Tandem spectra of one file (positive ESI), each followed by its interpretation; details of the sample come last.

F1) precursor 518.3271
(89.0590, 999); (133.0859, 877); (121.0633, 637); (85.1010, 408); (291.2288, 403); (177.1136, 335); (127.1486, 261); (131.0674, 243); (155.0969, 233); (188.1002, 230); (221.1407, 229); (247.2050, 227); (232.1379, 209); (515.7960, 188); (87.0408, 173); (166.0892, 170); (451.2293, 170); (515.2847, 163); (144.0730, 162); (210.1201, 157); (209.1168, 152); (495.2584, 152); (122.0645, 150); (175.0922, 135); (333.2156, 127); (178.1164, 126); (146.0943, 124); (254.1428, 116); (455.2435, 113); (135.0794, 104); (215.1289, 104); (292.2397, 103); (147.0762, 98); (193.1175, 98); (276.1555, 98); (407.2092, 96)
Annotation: Best ion formula, uncertain: C28H49NNaO4S+. Elutes at 6.3 min.
Peaks: 85.1010 = C6H13+ | 127.1486 = C9H19+ | 135.0794 = C9H11O+ | 146.0943 = C8H13NNa+ | 166.0892 = C6H16NO2S+ | 209.1168 = C12H17O3+ | 247.2050 = C17H27O+ | 254.1428 = C10H24NO4S+ | 276.1555 = C14H23NNaO3+ | 291.2288 = C17H32NaO2+ | 292.2397 = C19H32O2+•

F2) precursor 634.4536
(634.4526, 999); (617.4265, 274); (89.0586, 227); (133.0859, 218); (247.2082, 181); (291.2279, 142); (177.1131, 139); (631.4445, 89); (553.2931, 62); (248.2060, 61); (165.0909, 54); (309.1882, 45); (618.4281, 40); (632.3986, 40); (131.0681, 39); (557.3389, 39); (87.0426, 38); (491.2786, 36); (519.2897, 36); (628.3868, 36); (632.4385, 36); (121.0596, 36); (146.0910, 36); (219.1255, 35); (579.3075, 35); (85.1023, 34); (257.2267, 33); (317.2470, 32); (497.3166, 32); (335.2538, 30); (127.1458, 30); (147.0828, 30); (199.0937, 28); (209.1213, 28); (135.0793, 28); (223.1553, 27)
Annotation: [M+NH4]+ of C33H60O10; best candidate, uncertain: Nonoxynol-9, CCCCCCCCCc1ccc(OCCOCCOCCOCCOCCOCCOCCOCCOCCO)cc1. Elutes at 6.4 min.

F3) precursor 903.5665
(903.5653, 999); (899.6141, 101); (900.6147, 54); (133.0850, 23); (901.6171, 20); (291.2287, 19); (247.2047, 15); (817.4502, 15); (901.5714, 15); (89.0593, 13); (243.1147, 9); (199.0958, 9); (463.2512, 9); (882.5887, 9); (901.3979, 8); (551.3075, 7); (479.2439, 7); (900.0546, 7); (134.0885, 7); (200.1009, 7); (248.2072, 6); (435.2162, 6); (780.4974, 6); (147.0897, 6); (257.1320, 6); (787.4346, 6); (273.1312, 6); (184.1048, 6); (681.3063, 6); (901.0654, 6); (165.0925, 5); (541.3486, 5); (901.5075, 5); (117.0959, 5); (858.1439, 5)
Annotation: Best ion formula, uncertain: C45H84NaO16+. Another ion of the same compound would help confirm this. Elutes at 6.3 min.

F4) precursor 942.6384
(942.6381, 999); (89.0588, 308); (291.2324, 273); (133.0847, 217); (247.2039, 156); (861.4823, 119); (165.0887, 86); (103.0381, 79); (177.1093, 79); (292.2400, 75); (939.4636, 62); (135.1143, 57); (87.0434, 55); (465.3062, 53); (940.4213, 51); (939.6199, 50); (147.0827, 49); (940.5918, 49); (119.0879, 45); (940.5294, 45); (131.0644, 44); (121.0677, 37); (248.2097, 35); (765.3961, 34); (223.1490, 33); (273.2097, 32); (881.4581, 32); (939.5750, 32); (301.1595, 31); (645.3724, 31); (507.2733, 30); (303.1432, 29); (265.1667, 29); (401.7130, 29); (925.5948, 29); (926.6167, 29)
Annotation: Best ion formula, uncertain: C47H92NO17+. Elutes at 6.3 min.
Peaks: 87.0434 = C4H7O2+ | 89.0588 = C4H9O2+ | 103.0381 = C4H7O3+ | 133.0847 = C6H13O3+ | 223.1490 = C17H19+ | 247.2039 = C17H27O+ | 273.2097 = C18H27NO+• | 291.2324 = C19H31O2+ | 292.2400 = C19H32O2+• | 301.1595 = C22H21O+ | 303.1432 = C14H23O7+ | 465.3062 = C23H45O9+ | 507.2733 = C31H39O6+ | 942.6381 = C47H92NO17+ (precursor)
Structure candidates for C47H88O17 [M+NH4]+, most likely first: CCCCCCCCCc1ccc(OCCOCCOCCOCCOCCOCCOCCOCCOCCOCCOCCOCCOCCOCCOCCOCCO)cc1, p=14% | CCCCCC(C)(CC)c1ccc(OCCOCCOCCOCCOCCOCCOCCOCCOCCOCCOCCOCCOCCOCCOCCOCCO)cc1, p=3% | none of these, p=83%

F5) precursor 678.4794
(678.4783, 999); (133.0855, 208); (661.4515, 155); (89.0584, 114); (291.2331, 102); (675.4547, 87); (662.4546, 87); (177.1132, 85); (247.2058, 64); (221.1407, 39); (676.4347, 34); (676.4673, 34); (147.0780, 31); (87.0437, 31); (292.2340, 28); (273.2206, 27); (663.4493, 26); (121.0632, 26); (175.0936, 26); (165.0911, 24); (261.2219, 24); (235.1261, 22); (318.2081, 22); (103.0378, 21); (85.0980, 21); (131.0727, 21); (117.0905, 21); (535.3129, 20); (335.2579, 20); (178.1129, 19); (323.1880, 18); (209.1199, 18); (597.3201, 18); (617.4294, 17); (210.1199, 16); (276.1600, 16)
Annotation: Likely formula C35H64O11 ([M+NH4]+, ion C35H68NO11+). Elutes at 6.4 min.
Peaks: 87.0437 = C4H7O2+ | 103.0378 = C4H7O3+ | 117.0905 = C6H13O2+ | 133.0855 = C6H13O3+ | 165.0911 = C10H13O2+ | 221.1407 = C13H19NO2+• | 247.2058 = C17H27O+ | 261.2219 = C18H29O+ | 273.2206 = C19H29O+ | 276.1600 = C16H22NO3+ | 291.2331 = C19H31O2+ | 335.2579 = C21H35O3+ | 535.3129 = C26H47O11+ (loss of C9H21N) | 661.4515 = C35H65O11+ (loss of NH3) | 678.4783 = C35H68NO11+ (precursor)
Structure candidates for C35H64O11 [M+NH4]+, most likely first: CCCCCCCCCc1ccc(OCCOCCOCCOCCOCCOCCOCCOCCOCCOCCO)cc1, p=26% | CCCCCCC(C)(C)c1ccc(OCCOCCOCCOCCOCCOCCOCCOCCOCCOCCO)cc1, p=19% | none of these, p=55%

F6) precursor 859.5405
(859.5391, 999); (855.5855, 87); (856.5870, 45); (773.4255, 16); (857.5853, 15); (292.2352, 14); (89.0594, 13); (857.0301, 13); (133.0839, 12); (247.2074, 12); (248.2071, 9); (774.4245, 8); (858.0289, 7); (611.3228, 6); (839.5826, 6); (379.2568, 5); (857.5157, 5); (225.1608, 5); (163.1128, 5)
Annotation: Best ion formula, uncertain: C43H80NaO15+. Another ion of the same compound would help confirm this. Elutes at 6.3 min.

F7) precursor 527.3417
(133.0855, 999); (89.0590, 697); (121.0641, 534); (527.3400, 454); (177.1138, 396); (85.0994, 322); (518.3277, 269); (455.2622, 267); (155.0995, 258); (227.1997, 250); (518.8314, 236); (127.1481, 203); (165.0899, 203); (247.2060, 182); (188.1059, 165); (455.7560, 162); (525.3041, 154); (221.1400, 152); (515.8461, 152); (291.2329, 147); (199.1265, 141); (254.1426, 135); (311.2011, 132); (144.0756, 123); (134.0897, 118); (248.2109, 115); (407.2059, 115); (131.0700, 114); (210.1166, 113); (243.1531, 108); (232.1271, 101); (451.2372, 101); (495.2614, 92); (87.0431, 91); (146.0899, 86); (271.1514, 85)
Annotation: Best ion formula, uncertain: C25H51O11+. This scan alone may not settle the call. Elutes at 6.3 min.

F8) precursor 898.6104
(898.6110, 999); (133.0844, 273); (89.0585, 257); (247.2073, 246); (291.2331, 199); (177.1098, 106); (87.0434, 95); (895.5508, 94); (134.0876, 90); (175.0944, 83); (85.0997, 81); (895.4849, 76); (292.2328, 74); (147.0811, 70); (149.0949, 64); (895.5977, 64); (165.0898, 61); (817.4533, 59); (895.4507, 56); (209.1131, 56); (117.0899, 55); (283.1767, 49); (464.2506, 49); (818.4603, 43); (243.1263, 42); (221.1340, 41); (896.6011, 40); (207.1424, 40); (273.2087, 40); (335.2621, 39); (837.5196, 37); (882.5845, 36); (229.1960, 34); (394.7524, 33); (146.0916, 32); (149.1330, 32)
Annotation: Best ion formula, uncertain: C45H88NO16+. This scan alone may not settle the call. Elutes at 6.3 min.

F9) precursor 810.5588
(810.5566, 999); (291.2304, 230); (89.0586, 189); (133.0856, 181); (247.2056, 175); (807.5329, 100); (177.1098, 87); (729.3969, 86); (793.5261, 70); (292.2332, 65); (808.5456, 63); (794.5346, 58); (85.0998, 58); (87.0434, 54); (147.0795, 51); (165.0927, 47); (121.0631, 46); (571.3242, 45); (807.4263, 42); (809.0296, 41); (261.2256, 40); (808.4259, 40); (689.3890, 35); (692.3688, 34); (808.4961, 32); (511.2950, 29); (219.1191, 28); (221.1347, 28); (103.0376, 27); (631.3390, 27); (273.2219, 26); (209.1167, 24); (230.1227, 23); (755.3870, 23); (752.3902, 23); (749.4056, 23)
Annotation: [M+NH4]+ of C41H76O14; best candidate, uncertain: CCCCCCCCCc1ccc(OCCOCCOCCOCCOCCOCCOCCOCCOCCOCCOCCOCCOCCO)cc1. This scan alone may not settle the call. Elutes at 6.3 min.
Peaks: 87.0434 = C4H7O2+ | 89.0586 = C4H9O2+ | 133.0856 = C6H13O3+ | 147.0795 = C10H11O+ | 209.1167 = C12H17O3+ | 247.2056 = C17H27O+ | 273.2219 = C19H29O+ | 291.2304 = C19H31O2+ | 793.5261 = C41H77O14+ (loss of NH3) | 810.5566 = C41H80NO14+ (precursor)
Structure candidates for C41H76O14 [M+NH4]+, most likely first: CCCCCCCCCc1ccc(OCCOCCOCCOCCOCCOCCOCCOCCOCCOCCOCCOCCOCCO)cc1, p=62% | none of these, p=38%

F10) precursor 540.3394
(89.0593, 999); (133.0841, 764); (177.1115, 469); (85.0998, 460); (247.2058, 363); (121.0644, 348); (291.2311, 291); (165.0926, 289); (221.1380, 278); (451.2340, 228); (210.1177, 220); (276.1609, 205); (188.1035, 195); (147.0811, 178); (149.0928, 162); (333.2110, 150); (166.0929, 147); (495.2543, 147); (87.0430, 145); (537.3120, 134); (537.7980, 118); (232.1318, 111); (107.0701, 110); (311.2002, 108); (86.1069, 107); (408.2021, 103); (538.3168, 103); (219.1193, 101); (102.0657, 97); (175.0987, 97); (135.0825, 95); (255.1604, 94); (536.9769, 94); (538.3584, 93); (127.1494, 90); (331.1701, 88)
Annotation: Small ions: 107.0701 C4H11O3+, 102.0657 C3H8N3O+, 89.0593 C4H9O2+, 87.0430 C4H7O2+. Possible markers: 89.0593 (polyethylene glycol unit). No confident formula. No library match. Elutes at 6.3 min.

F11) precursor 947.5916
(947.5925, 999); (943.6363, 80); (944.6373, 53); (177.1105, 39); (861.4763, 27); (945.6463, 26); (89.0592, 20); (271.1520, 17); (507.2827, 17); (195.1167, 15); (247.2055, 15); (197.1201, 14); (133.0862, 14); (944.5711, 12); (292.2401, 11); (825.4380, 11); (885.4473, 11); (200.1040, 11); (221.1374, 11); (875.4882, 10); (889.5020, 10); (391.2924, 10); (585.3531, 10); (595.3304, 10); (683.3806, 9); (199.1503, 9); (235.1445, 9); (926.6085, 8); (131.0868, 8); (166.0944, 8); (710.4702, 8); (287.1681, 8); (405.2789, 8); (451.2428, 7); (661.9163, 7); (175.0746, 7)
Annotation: Small ions: 133.0862 C6H13O3+, 89.0592 C4H9O2+. Possible markers: 133.0862 (polyethylene glycol unit), 89.0592 (polyethylene glycol unit). No confident formula. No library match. Elutes at 6.3 min.

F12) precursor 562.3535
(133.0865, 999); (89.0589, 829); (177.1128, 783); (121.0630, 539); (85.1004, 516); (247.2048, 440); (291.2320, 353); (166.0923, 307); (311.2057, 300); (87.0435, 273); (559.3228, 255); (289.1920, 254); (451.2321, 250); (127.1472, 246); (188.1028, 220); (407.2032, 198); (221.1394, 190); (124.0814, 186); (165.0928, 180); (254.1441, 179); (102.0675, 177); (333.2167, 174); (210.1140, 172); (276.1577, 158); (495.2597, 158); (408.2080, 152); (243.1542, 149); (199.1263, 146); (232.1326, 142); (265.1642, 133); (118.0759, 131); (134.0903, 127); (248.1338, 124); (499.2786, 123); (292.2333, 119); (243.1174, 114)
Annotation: Best ion formula, uncertain: C26H53NNaO10+. Another ion of the same compound would help confirm this. Elutes at 6.3 min.
Peaks: 85.1004 = C6H13+ | 87.0435 = C4H7O2+ | 89.0589 = C4H9O2+ | 121.0630 = C6H10NaO+ | 127.1472 = C9H19+ | 133.0865 = C6H13O3+ | 177.1128 = C8H17O4+ | 232.1326 = C14H18NO2+ | 243.1174 = C19H15+ | 247.2048 = C17H27O+ | 265.1642 = C12H25O6+ | 291.2320 = C19H31O2+ | 311.2057 = C14H31O7+

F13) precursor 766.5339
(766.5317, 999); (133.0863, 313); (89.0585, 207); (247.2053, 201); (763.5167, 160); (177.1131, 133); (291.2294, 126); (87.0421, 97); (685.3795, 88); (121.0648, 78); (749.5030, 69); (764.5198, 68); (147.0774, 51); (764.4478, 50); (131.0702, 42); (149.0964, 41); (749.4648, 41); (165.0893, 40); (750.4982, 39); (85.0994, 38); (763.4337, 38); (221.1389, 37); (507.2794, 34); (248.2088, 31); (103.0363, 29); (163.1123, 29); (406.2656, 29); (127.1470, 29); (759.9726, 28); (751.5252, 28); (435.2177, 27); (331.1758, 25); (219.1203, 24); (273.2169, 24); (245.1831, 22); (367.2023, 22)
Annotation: Best ion formula, uncertain: C39H76NO13+. Elutes at 6.4 min.
Peaks: 89.0585 = C4H9O2+ | 121.0648 = C8H9O+ | 127.1470 = C9H19+ | 131.0702 = C6H11O3+ | 133.0863 = C6H13O3+ | 149.0964 = C10H13O+ | 163.1123 = C11H15O+ | 221.1389 = C10H21O5+ | 247.2053 = C17H27O+ | 291.2294 = C19H31O2+ | 331.1758 = C16H27O7+ | 507.2794 = C24H43O11+ | 749.5030 = C39H73O13+ (loss of NH3) | 750.4982 = C38H72NO13+ (loss of CH4) | 766.5317 = C39H76NO13+ (precursor)
Structure candidates for C39H72O13 [M+NH4]+, most likely first: CCCCCCCCCc1ccc(OCCOCCOCCOCCOCCOCCOCCOCCOCCOCCOCCOCCO)cc1, p=48% | none of these, p=52%

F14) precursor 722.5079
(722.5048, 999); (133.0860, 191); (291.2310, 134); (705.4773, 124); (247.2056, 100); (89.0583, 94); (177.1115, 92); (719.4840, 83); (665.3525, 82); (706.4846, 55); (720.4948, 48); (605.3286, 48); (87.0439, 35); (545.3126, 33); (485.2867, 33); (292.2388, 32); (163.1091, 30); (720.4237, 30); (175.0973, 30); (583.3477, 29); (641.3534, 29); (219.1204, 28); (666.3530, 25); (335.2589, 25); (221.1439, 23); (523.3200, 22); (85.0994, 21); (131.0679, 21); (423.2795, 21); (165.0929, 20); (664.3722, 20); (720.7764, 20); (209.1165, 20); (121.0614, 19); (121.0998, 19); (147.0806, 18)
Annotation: [M+NH4]+ of C37H68O12; best candidate, uncertain: CCCCCCCCCc1ccc(OCCOCCOCCOCCOCCOCCOCCOCCOCCOCCOCCO)cc1. Elutes at 6.4 min.
Peaks: 87.0439 = C4H7O2+ | 133.0860 = C6H13O3+ | 147.0806 = C10H11O+ | 177.1115 = C8H17O4+ | 209.1165 = C12H17O3+ | 247.2056 = C17H27O+ | 291.2310 = C19H31O2+ | 292.2388 = C19H32O2+• | 335.2589 = C21H35O3+ | 705.4773 = C37H69O12+ (loss of NH3) | 722.5048 = C37H72NO12+ (precursor)
Structure candidates for C37H68O12 [M+NH4]+, most likely first: CCCCCCCCCc1ccc(OCCOCCOCCOCCOCCOCCOCCOCCOCCOCCOCCO)cc1, p=66% | none of these, p=34%

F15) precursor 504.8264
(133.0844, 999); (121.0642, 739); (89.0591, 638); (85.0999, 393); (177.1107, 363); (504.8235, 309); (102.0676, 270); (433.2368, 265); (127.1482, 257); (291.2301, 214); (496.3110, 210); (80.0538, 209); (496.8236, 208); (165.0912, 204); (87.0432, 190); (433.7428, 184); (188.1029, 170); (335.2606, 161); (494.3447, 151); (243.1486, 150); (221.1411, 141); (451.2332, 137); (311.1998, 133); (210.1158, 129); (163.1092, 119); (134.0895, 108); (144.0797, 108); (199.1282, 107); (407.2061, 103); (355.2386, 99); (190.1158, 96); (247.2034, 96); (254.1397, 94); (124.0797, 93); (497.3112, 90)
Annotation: Small ions: 144.0797 C10H10N+, 127.1482 C9H19+, 89.0591 C4H9O2+, 87.0432 C4H7O2+. Possible markers: 89.0591 (polyethylene glycol unit). No confident formula. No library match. Elutes at 6.3 min.

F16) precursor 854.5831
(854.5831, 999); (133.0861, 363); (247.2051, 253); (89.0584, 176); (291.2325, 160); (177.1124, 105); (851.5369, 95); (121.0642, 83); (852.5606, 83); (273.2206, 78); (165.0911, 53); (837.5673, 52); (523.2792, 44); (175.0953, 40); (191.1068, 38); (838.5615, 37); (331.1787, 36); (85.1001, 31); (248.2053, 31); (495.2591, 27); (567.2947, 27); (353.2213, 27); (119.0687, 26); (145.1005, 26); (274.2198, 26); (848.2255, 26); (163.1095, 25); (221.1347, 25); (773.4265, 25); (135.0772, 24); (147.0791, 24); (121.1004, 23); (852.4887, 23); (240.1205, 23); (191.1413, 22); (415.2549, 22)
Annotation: Tentatively CCCCCCCCCc1ccc(OCCOCCOCCOCCOCCOCCOCCOCCOCCOCCOCCOCCOCCOCCO)cc1 or a related isomer (C43H80O15, [M+NH4]+). Elutes at 6.3 min.
Peaks: 85.1001 = C6H13+ | 121.0642 = C8H9O+ | 121.1004 = C9H13+ | 133.0861 = C6H13O3+ | 145.1005 = C11H13+ | 147.0791 = C10H11O+ | 165.0911 = C10H13O2+ | 175.0953 = C8H15O4+ | 177.1124 = C8H17O4+ | 191.1068 = C12H15O2+ | 247.2051 = C17H27O+ | 273.2206 = C19H29O+ | 291.2325 = C19H31O2+ | 415.2549 = C18H39O10+ | 854.5831 = C43H84NO15+ (precursor)
Structure candidates for C43H80O15 [M+NH4]+, most likely first: CCCCCCCCCc1ccc(OCCOCCOCCOCCOCCOCCOCCOCCOCCOCCOCCOCCOCCOCCO)cc1, p=41% | CCCCCCC(C)(C)c1ccc(OCCOCCOCCOCCOCCOCCOCCOCCOCCOCCOCCOCCOCCOCCO)cc1, p=19% | none of these, p=40%

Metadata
Species: Homo sapiens
Acquired on: maXis
Study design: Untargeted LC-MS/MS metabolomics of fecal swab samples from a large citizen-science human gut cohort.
Material: feces
Clinical group: unhealthy (not otherwise specified)
Extract: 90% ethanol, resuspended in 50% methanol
Data set: AmericanGut3K dataset
